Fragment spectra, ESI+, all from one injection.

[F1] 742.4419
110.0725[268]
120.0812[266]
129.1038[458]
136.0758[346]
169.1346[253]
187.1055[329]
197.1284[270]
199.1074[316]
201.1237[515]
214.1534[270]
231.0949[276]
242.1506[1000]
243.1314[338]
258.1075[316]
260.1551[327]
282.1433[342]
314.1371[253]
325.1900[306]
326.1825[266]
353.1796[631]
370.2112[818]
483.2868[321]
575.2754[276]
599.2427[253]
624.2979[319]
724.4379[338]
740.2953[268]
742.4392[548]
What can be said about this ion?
Fragments with one fitting formula: 169.1346 C9H17N2O+, 120.0812 C8H10N+. Commonly read as 120.0812 (phenylalanine immonium), though other structures fit. No formula scored well. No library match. It comes off at 4.6 min.

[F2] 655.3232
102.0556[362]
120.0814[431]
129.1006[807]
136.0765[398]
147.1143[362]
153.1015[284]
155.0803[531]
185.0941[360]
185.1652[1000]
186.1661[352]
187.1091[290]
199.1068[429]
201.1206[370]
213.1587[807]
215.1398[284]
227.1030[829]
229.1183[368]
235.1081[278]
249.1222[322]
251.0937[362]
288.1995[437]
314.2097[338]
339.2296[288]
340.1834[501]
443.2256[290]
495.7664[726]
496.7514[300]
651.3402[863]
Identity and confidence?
Fragments with one fitting formula: 136.0765 C8H10NO+, 120.0814 C8H10N+, 102.0556 C4H8NO2+. Commonly read as 136.0765 (tyrosine immonium), 120.0814 (phenylalanine immonium), though other structures fit. No formula scored well. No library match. It comes off at 4.7 min.

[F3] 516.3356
102.0557[144] (C4H8NO2+)
110.0721[222] (C5H8N3+)
120.0804[331] (C8H10N+)
126.0230[170]
129.1013[244]
130.0833[142]
136.0784[140]
143.1183[1000] (C7H15N2O+)
155.0802[260]
167.0921[200]
171.1111[977]
183.1126[140] (C9H15N2O2+)
187.1062[300]
187.1431[492] (C9H19N2O2+)
201.1220[261]
209.1017[211]
209.1293[244] (C11H17N2O2+)
215.1390[844] (C10H19N2O3+)
219.1130[169] (C12H15N2O2+)
226.1200[201]
227.1188[152] (C14H15N2O+)
233.1486[562] (C10H21N2O4+)
271.0602[478]
328.2229[219] (C16H30N3O4+)
355.2125[142] (C19H31O6+)
385.2434[178] (C18H33N4O5+)
453.2080[168]
498.3307[206] (C24H44N5O6+ (loss of H2O))
Which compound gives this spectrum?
Ion formula probably C24H46N5O7+. A better scan would help confirm this. It comes off at 4.8 min.

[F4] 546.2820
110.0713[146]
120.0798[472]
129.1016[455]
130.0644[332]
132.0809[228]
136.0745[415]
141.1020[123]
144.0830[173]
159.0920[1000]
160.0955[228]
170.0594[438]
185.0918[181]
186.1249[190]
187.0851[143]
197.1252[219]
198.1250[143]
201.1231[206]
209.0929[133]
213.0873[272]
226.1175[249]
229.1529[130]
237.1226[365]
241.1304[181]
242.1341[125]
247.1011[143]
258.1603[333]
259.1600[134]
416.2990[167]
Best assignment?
Fragments with one fitting formula: 132.0809 C9H10N+. No formula scored well. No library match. It comes off at 4.8 min.

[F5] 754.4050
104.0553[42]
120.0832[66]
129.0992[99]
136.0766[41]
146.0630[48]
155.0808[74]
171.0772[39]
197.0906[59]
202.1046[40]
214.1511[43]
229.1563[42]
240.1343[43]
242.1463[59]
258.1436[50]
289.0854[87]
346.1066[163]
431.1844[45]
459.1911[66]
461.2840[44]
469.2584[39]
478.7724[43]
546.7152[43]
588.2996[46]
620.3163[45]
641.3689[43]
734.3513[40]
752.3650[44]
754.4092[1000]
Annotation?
Fragments with one fitting formula: 136.0766 C8H10NO+. Commonly read as 136.0766 (tyrosine immonium), though other structures fit. No formula scored well. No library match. It comes off at 4.9 min.

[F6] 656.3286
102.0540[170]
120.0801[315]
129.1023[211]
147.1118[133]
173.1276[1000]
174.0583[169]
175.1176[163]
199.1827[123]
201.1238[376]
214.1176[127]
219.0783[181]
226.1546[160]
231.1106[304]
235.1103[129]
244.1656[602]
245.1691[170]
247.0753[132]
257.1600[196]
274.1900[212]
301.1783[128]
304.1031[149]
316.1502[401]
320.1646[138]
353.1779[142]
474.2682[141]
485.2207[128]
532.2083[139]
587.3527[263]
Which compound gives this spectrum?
Fragments with one fitting formula: 147.1118 C6H15N2O2+, 102.0540 C4H8NO2+. No formula scored well. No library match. It comes off at 4.9 min.

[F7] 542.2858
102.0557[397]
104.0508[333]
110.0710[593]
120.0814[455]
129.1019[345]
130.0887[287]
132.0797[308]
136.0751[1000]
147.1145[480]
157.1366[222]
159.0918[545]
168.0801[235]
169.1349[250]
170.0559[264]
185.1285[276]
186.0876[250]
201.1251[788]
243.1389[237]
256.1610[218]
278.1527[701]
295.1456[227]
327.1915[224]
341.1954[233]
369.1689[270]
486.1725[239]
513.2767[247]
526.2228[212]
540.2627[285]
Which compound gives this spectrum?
Fragments with one fitting formula: 169.1349 C9H17N2O+, 120.0814 C8H10N+, 104.0508 C7H6N+, 102.0557 C4H8NO2+. Commonly read as 120.0814 (phenylalanine immonium), though other structures fit. No formula scored well. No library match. It comes off at 4.9 min.

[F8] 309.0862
82.8860[58]
107.0821[54]
122.0606[48] (C7H8NO+)
125.0982[47]
130.0651[71] (C9H8N+)
143.0967[49]
147.0446[50] (C9H7O2+)
180.0777[91]
181.0518[48]
185.0612[53] (C12H9O2+)
205.0743[127] (C14H9N2+)
206.0828[388]
208.0755[52] (C14H10NO+)
217.0763[113] (C15H9N2+ (loss of C2H4O4))
221.0731[53]
232.0578[66]
234.0785[70]
235.0844[175]
239.0849[47]
246.9086[58]
263.0808[1000] (C16H11N2O2+ (loss of CH2O2))
263.2188[58]
264.0851[267]
265.0948[86]
281.0912[149] (C16H13N2O3+ (loss of CO))
291.0757[86] (C17H11N2O3+ (loss of H2O))
292.0869[70]
309.0854[99] (C17H13N2O4+ (precursor))
Identity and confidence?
Likely Flazin, O=C(O)c1cc2c([nH]c3ccccc32)c(-c2ccc(CO)o2)n1 (C17H12N2O4, [M+H]+). Class: Harmala alkaloids. It comes off at 4.9 min.
Possible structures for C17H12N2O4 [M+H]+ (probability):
- Flazin, O=C(O)c1cc2c([nH]c3ccccc32)c(-c2ccc(CO)o2)n1: 77%
- other: 23%

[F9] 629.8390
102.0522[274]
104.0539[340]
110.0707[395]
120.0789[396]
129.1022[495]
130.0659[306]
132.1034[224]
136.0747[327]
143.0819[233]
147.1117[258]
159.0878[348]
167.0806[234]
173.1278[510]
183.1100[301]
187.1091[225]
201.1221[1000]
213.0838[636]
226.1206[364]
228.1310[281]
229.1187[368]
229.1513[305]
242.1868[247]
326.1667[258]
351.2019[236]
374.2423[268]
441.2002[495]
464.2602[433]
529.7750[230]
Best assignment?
Fragments with one fitting formula: 147.1117 C6H15N2O2+, 130.0659 C9H8N+. Commonly read as 130.0659 (indole methylene), though other structures fit. No formula scored well. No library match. It comes off at 4.9 min.

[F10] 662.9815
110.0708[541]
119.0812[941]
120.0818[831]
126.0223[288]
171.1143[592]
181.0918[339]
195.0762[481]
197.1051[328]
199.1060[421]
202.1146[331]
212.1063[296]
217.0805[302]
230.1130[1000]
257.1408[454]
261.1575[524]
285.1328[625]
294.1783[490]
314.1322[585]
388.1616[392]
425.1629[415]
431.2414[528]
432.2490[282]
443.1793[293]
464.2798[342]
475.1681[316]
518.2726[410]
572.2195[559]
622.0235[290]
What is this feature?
Fragments with one fitting formula: 120.0818 C8H10N+. Commonly read as 120.0818 (phenylalanine immonium), though other structures fit. No formula scored well. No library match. It comes off at 5.1 min.

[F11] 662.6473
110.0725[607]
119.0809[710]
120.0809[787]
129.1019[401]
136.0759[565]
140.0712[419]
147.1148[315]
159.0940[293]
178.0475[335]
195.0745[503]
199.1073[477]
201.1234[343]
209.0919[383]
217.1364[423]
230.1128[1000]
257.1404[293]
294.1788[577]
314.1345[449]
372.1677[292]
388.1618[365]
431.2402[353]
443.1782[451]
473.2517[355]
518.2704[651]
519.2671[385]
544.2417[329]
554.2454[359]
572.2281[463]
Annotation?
Fragments with one fitting formula: 120.0809 C8H10N+, 119.0809 C4H11N2O2+. Commonly read as 120.0809 (phenylalanine immonium), though other structures fit. No formula scored well. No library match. It comes off at 5.2 min.

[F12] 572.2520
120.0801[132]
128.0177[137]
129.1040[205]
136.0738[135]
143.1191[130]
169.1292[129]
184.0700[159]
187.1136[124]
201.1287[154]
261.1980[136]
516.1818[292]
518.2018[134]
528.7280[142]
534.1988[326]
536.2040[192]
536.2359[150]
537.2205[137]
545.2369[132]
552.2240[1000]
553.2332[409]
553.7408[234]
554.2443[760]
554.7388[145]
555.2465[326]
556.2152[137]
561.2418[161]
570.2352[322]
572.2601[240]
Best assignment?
Precursor loses H2O to 554.2443. Fragments with one fitting formula: 143.1191 C7H15N2O+. No formula scored well. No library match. It comes off at 5.2 min.

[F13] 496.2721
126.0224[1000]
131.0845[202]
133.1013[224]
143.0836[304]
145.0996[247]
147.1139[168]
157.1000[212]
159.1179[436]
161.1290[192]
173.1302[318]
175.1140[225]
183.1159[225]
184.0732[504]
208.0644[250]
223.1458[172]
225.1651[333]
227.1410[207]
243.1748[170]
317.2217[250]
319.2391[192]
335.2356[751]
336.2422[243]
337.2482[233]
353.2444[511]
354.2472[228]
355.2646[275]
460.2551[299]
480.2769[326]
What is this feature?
Fragments with one fitting formula: 159.1179 C12H15+, 133.1013 C10H13+. No formula scored well. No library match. It comes off at 5.2 min.

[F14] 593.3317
343.1649[1000] (C19H23N2O4+)
344.1707[589]
345.1739[98]
346.1740[26]
466.2310[72] (C26H32N3O5+)
467.2381[67]
468.2456[105] (C26H34N3O5+)
469.2531[82]
470.2588[24]
552.2291[200]
553.2324[71]
554.2420[109]
555.2477[27]
570.2381[100]
572.2482[28]
591.3141[174]
593.3328[145] (C33H45N4O6+ (precursor))
Best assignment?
C33H45N4O6+; most likely C33H44N4O6 as [M+H]+. No structure assigned. Class: Tetrapyrroles and derivatives. A better scan would help confirm this. It comes off at 5.3 min.
Possible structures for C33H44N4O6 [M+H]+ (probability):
- CCC1=C(C)C(=O)NC1CC1=NC(=Cc2[nH]c(CC3NC(=O)C(CC)C3C)c(C)c2CCC(=O)O)C(CCC(=O)O)=C1C (in silico): 10%
- CCC=C(C)C(Cc1[nH]c(C=C2N=C(CC3NC(=O)C(C)=C3CC)C(C)=C2CCC(=O)O)c(CCC(=O)O)c1C)NC=O: 3%
- other: 87%

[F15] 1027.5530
185.1303[86]
213.1545[82]
226.1124[138] (C8H20NO4S+)
317.2231[85]
335.2341[112]
337.2565[112]
353.2464[138]
355.2623[119] (C24H35O2+)
460.2476[189] (C29H34NO4+)
461.2490[92]
462.2655[253]
471.2457[100]
478.2599[621]
479.2616[151]
480.2745[454]
496.2703[1000]
497.2781[252]
498.2697[106]
514.2825[339]
515.2820[170]
516.3077[87]
533.2728[86]
537.2539[83]
559.3425[81]
689.3677[86]
715.3730[93]
854.0400[84]
1027.5494[109] (C52H87N2O14S2+ (precursor))
Identity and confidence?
Ion formula probably C52H87N2O14S2+. It comes off at 5.3 min.

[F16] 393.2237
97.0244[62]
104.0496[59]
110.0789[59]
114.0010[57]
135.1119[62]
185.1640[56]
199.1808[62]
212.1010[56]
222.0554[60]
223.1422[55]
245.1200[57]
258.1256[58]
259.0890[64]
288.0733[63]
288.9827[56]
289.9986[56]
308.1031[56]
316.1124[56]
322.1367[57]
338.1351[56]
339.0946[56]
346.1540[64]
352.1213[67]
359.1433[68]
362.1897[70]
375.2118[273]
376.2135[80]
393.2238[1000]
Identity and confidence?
Ion formula probably C20H34NaO6+. It comes off at 5.3 min.

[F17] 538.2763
110.0697[53]
120.0807[62] (C8H10N+)
129.1026[62]
130.0546[56]
131.0825[58]
148.0036[1000]
157.0960[65]
187.0674[54]
187.1067[53]
199.1797[49]
201.1267[70]
251.1139[66] (C10H19O7+)
393.2377[114]
411.2509[329]
412.2460[81]
413.2639[68] (C24H38NaO4+)
484.2436[61]
485.2472[48]
501.2425[48]
502.2573[164]
503.2616[125]
518.2532[154]
519.2617[66]
520.2620[150]
521.2661[61]
536.2651[103]
536.4297[62]
538.2692[119]
Identity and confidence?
[M+Na]+ of C26H45NO7S; probably Taurocholic acid, CC(CCC(=O)NCCS(=O)(=O)O)C1CCC2C3C(O)CC4CC(O)CCC4(C)C3CC(O)C12C or a near isomer. Class: Steroids and steroid derivatives. It comes off at 5.4 min.
Possible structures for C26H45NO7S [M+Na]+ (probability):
- taurohyocholic acid, CC(CCC(=O)NCCS(=O)(=O)O)C1CCC2C3C(O)C(O)C4CC(O)CCC4(C)C3CCC12C: 16%
- Taurocholic acid, CC(CCC(=O)NCCS(=O)(=O)O)C1CCC2C3C(O)CC4CC(O)CCC4(C)C3CC(O)C12C: 12%
- CC(CCC(=O)NCCS(=O)(=O)O)C1CCC2C3CC(O)C4CC(O)CCC4(C)C3CC(O)C12C: 4%
- CC(CCC(=O)NCCS(=O)(=O)O)C1CCC2C3C(O)CC4CC(O)CCC4(C)C3C(O)CC12C: 3%
- other: 65%

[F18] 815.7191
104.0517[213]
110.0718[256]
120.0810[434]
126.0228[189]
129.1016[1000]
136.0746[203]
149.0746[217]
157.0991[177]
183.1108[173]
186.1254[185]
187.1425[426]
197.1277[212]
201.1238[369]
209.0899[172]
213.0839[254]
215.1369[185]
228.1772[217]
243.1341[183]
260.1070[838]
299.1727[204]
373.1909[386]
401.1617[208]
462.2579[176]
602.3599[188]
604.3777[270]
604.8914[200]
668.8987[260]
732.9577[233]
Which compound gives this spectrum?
Fragments with one fitting formula: 120.0810 C8H10N+. Commonly read as 120.0810 (phenylalanine immonium), though other structures fit. No formula scored well. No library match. It comes off at 5.4 min.

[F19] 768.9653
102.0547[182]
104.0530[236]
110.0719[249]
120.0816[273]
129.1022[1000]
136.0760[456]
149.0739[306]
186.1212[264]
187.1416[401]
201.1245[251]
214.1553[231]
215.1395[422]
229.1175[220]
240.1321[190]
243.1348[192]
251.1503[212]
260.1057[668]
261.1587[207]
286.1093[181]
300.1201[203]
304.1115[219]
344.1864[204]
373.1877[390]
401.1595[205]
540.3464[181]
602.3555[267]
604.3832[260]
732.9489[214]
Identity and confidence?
Precursor loses 2 H2O to 732.9489. Fragments with one fitting formula: 120.0816 C8H10N+, 102.0547 C4H8NO2+. Commonly read as 120.0816 (phenylalanine immonium), though other structures fit. No formula scored well. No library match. It comes off at 5.5 min.

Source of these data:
Acquired on: maXis
Preparation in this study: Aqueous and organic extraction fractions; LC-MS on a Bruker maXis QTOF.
Sample metadata: run type: pooled QC
Dataset: Mouse dataset
